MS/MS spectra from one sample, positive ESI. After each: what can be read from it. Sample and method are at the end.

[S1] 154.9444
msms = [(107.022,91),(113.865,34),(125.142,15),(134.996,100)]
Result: Tentative composition C3HClN2NaS+. Much of the strong signal is not assigned to this ion. RT = 1.9 min

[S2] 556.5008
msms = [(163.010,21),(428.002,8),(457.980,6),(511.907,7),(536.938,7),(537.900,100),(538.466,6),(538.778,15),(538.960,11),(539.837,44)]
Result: Likely inorganic or metal-containing ion. (p = 0.65). RT = 5.1 min

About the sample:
Sample origin: Fungi
MS platform: amaZon X
Study design: Crude extracts of many fungal strains isolated from plant root endosphere were profiled by UPLC-ESI-MS/MS for chemotaxonomy. Each run is a different strain in pure culture.
Preparation in this study: Crude extracts of fungal strains in pure culture analysed by UPLC-ESI-MS/MS on an amaZon X ion trap.
Material: crude extract of pure fungal culture
Method: UPLC-ESI-MS/MS, amaZon X
Setting: root endosphere isolate
Data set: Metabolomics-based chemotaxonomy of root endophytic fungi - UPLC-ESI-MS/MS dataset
